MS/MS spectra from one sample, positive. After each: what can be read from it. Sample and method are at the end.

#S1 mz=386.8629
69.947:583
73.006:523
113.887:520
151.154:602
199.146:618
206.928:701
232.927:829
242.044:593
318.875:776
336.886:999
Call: Reads as inorganic or metal-containing ion. Estimated probability 0.65. Observed at 14.1 min. Collision energy 35.

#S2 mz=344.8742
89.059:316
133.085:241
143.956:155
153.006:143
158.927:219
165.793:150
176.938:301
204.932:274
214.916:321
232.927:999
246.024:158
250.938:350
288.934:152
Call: Reads as inorganic or metal-containing ion. Estimated probability 0.80. Observed at 14.0 min. Collision energy 35.

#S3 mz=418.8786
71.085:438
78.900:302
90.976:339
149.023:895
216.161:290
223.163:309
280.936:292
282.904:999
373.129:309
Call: Reads as inorganic or metal-containing ion. This scan alone may not settle the call. Estimated probability 0.78. The spectrum may be mixed. Observed at 14.0 min. Collision energy 35.

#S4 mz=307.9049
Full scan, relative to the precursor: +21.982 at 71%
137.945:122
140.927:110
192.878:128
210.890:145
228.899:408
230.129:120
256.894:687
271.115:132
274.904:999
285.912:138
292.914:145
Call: Reads as inorganic or metal-containing ion. Estimated probability 0.80. Observed at 14.0 min. Collision energy 35.

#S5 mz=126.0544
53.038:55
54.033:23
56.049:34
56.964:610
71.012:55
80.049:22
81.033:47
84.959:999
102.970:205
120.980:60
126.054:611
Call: Composition C6H8NO2+; not identified further. Some main peaks are unassigned, so the spectrum may be mixed. The spectrum may be mixed. Observed at 14.0 min. Collision energy 35.

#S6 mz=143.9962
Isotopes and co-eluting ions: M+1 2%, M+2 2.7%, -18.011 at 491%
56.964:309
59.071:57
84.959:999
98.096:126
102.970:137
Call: Reads as inorganic or metal-containing ion. Estimated probability 0.80. Observed at 14.0 min. Collision energy 35.

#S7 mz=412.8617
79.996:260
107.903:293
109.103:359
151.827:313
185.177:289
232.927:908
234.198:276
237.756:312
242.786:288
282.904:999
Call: Reads as inorganic or metal-containing ion. Estimated probability 0.65. Observed at 14.1 min. Collision energy 35.

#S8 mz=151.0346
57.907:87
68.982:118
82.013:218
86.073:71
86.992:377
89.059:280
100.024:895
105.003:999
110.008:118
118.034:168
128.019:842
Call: Likely magnesium adduct ion: MgC5H7N2O2+. Estimated probability 0.79. The spectrum may be mixed. Observed at 14.1 min. Collision energy 35.

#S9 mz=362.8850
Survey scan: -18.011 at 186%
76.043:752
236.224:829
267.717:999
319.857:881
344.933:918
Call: Reads as inorganic or metal-containing ion. Estimated probability 0.65. Observed at 14.1 min. Collision energy 35.

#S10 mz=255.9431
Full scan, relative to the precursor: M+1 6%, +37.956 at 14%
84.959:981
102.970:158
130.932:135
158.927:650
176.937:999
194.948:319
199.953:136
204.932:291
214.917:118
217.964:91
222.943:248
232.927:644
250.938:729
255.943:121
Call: Reads as inorganic or metal-containing ion. Estimated probability 0.80. Observed at 14.1 min. Collision energy 35.

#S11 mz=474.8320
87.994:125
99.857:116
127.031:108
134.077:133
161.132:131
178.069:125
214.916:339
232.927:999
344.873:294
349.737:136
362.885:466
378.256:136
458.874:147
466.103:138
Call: Reads as inorganic or metal-containing ion. Estimated probability 0.80. Observed at 14.0 min. Collision energy 35.

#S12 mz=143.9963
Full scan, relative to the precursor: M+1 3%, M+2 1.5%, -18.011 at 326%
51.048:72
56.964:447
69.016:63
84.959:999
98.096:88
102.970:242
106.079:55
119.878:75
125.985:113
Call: Reads as inorganic or metal-containing ion. Estimated probability 0.80. Observed at 14.0 min. Collision energy 35.

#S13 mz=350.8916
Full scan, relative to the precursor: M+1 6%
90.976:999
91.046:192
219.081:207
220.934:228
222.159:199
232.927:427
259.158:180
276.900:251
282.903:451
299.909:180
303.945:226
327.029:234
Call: Reads as inorganic or metal-containing ion. Estimated probability 0.65. Observed at 14.0 min. Collision energy 35.

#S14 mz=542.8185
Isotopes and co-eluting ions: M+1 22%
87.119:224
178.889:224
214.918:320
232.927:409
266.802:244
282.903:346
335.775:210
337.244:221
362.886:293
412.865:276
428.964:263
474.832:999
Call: Reads as inorganic or metal-containing ion. Estimated probability 0.80. Observed at 14.1 min. Collision energy 35.

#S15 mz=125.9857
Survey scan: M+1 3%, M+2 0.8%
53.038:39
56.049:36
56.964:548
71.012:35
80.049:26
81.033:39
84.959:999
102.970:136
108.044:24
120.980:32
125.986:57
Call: Likely calcium adduct ion: CaC3H4NO2+. Estimated probability 0.65. Observed at 14.0 min. Collision energy 35.

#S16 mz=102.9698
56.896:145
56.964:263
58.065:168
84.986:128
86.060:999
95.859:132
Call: Mass differences fit CH2O2 to 56.964. No confident formula. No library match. Observed at 14.1 min. Collision energy 35.

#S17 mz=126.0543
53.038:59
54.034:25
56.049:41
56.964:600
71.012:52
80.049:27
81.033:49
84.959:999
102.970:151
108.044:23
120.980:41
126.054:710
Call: Composition C6H8NO2+; not identified further. Some main peaks are unassigned, so the spectrum may be mixed. The spectrum may be mixed. Observed at 14.1 min. Collision energy 35.

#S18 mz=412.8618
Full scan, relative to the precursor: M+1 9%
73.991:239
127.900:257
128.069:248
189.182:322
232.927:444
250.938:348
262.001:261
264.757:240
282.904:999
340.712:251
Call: Reads as inorganic or metal-containing ion. Estimated probability 0.65. Observed at 14.0 min. Collision energy 35.

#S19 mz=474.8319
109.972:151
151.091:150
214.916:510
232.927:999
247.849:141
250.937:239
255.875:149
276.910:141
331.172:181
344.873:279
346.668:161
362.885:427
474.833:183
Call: Reads as inorganic or metal-containing ion. Estimated probability 0.80. Observed at 14.1 min. Collision energy 35.

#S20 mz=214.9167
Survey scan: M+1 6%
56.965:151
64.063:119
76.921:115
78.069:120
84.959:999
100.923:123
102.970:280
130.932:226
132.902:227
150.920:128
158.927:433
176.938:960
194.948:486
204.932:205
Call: Reads as inorganic or metal-containing ion. Estimated probability 0.80. Observed at 14.0 min. Collision energy 35.

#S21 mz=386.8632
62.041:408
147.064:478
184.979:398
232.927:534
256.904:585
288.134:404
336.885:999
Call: Reads as inorganic or metal-containing ion. Estimated probability 0.65. Observed at 14.0 min. Collision energy 35.

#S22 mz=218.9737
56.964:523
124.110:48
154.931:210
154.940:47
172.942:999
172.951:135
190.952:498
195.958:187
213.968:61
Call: Reads as inorganic or metal-containing ion. Estimated probability 0.80. Observed at 14.0 min. Collision energy 35.

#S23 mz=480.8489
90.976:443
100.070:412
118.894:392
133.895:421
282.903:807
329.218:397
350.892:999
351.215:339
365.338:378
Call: Reads as inorganic or metal-containing ion. Estimated probability 0.65. Observed at 14.0 min. Collision energy 35.

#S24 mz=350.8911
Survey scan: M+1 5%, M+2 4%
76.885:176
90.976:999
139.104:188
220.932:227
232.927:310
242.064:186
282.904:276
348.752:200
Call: Reads as inorganic or metal-containing ion. Estimated probability 0.80. Observed at 14.1 min. Collision energy 35.

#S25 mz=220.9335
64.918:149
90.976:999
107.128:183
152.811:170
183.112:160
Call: Reads as inorganic or metal-containing ion. Estimated probability 0.65. Observed at 14.0 min. Collision energy 35.

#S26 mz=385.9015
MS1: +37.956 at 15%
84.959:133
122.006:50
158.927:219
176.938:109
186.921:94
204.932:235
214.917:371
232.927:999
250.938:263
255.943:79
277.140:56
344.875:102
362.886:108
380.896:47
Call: Reads as inorganic or metal-containing ion. Estimated probability 0.80. Observed at 14.0 min. Collision energy 35.

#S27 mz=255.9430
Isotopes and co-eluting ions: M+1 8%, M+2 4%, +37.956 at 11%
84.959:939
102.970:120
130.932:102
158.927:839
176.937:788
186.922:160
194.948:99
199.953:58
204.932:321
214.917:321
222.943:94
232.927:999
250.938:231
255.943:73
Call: Reads as inorganic or metal-containing ion. Estimated probability 0.80. Observed at 14.0 min. Collision energy 35.

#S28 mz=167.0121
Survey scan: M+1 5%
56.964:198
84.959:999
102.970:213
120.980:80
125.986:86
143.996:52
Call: Reads as inorganic or metal-containing ion. Estimated probability 0.80. Observed at 14.0 min. Collision energy 35.

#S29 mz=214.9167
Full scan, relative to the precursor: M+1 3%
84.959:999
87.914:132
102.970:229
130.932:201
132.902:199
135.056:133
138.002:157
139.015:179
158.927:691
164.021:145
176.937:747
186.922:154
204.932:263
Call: Reads as inorganic or metal-containing ion. Estimated probability 0.80. Observed at 14.1 min. Collision energy 35.

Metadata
Organism: Homo sapiens
MS platform: Obitrap ID-X Tribrid
Clinical group: deceased body donor
Time: 2-10 days (fresh, pre-placement)
Material: tibial bone
Method: HILIC, positive ESI, metabolomics
Decomposition stage: Fresh
Project: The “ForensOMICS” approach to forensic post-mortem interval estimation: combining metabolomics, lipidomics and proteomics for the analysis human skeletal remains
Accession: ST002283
